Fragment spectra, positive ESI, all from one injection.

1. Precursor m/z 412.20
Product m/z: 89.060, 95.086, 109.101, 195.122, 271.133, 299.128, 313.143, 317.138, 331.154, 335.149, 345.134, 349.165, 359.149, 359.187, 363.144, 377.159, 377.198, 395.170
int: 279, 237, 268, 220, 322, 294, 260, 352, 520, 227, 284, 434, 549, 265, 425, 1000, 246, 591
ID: Small ions: 109.101 C8H13+, 95.086 C7H11+, 89.060 C4H9O2+. Possible markers: 89.060 (polyethylene glycol unit). No confident formula. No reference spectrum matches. Eluted at 6.3 min.

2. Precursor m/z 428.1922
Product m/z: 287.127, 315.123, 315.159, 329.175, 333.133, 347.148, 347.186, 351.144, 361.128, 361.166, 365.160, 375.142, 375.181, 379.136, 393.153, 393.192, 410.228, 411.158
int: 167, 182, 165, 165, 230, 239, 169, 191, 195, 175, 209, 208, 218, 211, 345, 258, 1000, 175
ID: No confident formula. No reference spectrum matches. Eluted at 6.3 min.

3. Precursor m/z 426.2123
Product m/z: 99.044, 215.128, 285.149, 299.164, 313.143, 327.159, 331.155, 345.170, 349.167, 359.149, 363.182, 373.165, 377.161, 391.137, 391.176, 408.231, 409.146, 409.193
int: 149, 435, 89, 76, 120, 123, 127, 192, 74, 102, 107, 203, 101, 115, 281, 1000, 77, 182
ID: Small ions: 99.044 C5H7O2+. No confident formula. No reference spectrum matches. Eluted at 6.3 min.

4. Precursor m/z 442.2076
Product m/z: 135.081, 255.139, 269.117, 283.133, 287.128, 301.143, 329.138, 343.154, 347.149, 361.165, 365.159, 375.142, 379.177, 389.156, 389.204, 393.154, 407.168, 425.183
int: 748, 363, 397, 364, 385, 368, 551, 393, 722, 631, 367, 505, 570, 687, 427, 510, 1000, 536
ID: Small ions: 135.081 C9H11O+. No confident formula. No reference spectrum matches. Eluted at 6.4 min.

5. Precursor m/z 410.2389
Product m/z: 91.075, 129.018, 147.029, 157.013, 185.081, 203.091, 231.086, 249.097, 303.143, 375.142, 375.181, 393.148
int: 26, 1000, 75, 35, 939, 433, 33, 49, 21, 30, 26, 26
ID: Small ions: 147.029 C5H7O5+, 129.018 C5H5O4+. No confident formula. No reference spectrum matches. Eluted at 6.4 min.

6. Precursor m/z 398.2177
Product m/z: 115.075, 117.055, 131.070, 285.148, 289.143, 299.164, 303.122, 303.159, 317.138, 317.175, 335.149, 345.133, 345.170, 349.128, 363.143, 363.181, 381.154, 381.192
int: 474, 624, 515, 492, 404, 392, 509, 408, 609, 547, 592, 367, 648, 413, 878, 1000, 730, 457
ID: Small ions: 131.070 C6H11O3+, 117.055 C5H9O3+, 115.075 C6H11O2+. No confident formula. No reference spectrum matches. Eluted at 6.4 min.

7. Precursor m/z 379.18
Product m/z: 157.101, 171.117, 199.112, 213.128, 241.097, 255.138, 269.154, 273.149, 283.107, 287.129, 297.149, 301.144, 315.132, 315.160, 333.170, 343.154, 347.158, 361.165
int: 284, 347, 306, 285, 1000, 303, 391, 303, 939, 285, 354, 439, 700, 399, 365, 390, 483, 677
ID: Small ions: 171.117 C13H15+, 157.101 C12H13+. No confident formula. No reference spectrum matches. Eluted at 6.4 min.

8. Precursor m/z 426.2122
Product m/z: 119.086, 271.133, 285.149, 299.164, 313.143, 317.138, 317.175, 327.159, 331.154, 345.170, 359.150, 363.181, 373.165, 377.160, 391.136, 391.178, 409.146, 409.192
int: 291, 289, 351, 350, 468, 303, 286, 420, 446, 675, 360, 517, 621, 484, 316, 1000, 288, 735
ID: Small ions: 119.086 C9H11+. No confident formula. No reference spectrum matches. Eluted at 6.4 min.

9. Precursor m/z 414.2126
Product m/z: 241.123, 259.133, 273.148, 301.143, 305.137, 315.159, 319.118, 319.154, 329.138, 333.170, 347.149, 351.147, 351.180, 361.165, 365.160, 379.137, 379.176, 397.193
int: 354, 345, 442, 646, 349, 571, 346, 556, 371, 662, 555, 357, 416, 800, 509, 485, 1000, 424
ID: No confident formula. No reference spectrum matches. Eluted at 6.5 min.

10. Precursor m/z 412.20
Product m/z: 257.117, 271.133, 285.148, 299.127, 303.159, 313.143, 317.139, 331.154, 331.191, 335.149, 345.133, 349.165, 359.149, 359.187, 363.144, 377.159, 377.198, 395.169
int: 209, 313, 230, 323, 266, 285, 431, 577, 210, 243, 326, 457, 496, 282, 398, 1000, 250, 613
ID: No confident formula. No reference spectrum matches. Eluted at 6.5 min.

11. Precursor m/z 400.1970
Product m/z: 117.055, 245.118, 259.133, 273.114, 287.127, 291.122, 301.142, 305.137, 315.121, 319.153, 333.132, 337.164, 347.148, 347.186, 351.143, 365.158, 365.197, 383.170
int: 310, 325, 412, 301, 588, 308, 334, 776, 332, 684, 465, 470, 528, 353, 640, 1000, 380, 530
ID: Small ions: 117.055 C5H9O3+. No confident formula. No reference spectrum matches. Eluted at 6.5 min.

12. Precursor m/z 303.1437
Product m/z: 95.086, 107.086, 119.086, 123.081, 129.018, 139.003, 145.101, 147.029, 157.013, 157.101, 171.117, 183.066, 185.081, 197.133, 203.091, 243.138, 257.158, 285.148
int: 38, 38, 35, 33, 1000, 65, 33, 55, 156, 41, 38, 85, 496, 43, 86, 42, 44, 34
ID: Small ions: 157.013 C6H5O5+, 147.029 C5H7O5+, 129.018 C5H5O4+. No confident formula. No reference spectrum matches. Eluted at 6.5 min.

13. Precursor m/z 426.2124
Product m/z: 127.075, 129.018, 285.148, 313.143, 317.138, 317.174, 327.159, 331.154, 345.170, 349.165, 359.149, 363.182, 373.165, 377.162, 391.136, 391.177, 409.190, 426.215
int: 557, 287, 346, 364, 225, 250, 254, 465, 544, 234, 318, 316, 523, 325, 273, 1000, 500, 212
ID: Small ions: 129.018 C5H5O4+, 127.075 C7H11O2+. No confident formula. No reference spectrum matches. Eluted at 6.5 min.

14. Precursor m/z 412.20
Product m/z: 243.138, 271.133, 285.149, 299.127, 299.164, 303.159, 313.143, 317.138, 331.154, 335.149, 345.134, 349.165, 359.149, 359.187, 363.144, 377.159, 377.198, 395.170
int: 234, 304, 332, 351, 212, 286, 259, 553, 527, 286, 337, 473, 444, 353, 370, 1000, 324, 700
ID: No confident formula. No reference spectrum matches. Eluted at 6.6 min.

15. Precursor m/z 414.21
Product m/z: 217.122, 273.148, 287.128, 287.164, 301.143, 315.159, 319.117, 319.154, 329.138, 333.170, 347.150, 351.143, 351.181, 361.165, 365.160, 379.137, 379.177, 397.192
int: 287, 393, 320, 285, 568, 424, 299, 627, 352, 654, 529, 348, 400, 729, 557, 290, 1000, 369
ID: No confident formula. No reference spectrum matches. Eluted at 6.6 min.

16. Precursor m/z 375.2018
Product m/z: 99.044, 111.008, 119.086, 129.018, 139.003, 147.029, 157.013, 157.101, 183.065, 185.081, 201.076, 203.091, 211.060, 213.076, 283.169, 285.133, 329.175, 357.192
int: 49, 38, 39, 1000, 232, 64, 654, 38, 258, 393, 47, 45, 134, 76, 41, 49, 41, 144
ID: Small ions: 157.013 C6H5O5+, 147.029 C5H7O5+, 129.018 C5H5O4+. No confident formula. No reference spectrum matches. Eluted at 6.6 min.

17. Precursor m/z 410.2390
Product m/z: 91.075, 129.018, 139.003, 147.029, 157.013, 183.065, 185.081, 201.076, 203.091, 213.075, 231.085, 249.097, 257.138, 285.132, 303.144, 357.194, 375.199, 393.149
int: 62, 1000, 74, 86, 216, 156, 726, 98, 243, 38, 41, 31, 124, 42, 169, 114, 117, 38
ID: Small ions: 157.013 C6H5O5+, 147.029 C5H7O5+, 129.018 C5H5O4+. No confident formula. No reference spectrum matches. Eluted at 6.6 min.

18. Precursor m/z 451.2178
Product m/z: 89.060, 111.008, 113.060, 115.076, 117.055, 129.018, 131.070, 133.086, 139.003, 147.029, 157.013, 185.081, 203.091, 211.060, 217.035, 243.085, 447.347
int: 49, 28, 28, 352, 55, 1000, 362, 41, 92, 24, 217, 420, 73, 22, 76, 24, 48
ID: Small ions: 131.070 C6H11O3+, 129.018 C5H5O4+, 115.076 C6H11O2+. No confident formula. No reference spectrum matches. Eluted at 6.6 min.

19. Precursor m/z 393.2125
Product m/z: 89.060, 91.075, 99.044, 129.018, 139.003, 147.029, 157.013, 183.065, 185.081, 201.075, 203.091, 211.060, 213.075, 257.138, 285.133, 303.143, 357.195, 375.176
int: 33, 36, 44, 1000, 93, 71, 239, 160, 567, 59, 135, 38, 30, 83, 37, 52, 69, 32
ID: Small ions: 157.013 C6H5O5+, 147.029 C5H7O5+, 129.018 C5H5O4+. No confident formula. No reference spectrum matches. Eluted at 6.6 min.

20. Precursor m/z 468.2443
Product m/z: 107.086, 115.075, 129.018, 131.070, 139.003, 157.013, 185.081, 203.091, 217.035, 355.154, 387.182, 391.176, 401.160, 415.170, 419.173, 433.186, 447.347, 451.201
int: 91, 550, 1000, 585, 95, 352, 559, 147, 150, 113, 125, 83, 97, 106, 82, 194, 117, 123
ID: Small ions: 131.070 C6H11O3+, 129.018 C5H5O4+, 115.075 C6H11O2+. No confident formula. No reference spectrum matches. Eluted at 6.6 min.

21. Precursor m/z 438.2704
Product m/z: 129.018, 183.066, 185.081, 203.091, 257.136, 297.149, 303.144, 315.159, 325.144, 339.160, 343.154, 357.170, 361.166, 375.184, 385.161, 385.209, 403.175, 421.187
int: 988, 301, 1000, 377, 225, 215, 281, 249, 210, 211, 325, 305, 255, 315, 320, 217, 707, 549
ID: Small ions: 129.018 C5H5O4+. No confident formula. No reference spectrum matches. Eluted at 6.7 min.

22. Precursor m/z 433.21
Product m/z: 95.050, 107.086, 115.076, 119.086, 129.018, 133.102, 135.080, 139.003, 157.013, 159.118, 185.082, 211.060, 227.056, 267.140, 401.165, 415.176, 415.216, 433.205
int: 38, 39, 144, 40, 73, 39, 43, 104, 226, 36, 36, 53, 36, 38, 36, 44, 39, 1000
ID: Small ions: 157.013 C6H5O5+, 129.018 C5H5O4+, 115.076 C6H11O2+. No confident formula. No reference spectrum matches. Eluted at 6.7 min.

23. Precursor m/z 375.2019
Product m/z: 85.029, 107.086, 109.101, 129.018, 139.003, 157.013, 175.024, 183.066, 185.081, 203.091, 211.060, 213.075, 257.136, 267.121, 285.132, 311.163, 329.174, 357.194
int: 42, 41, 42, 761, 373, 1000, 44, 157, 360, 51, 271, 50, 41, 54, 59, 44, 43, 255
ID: Small ions: 157.013 C6H5O5+, 129.018 C5H5O4+. No confident formula. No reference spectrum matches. Eluted at 6.7 min.

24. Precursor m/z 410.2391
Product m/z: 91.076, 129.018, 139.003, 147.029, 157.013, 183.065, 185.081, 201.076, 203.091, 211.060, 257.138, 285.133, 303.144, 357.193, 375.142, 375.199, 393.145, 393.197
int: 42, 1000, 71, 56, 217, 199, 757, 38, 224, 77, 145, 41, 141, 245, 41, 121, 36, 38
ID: Small ions: 157.013 C6H5O5+, 147.029 C5H7O5+, 129.018 C5H5O4+. No confident formula. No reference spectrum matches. Eluted at 6.7 min.

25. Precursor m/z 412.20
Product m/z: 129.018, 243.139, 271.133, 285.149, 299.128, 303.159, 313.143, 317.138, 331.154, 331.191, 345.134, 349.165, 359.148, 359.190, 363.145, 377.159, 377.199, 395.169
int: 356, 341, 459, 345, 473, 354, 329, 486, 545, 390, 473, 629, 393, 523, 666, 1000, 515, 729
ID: Small ions: 129.018 C5H5O4+. No confident formula. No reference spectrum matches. Eluted at 6.7 min.

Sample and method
Source given for the study: environmental samples
Instrument: Q Exactive
Setting: coral reef, Moorea
Material: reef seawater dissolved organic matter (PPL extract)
Extract: solid-phase extraction (PPL)
Dataset: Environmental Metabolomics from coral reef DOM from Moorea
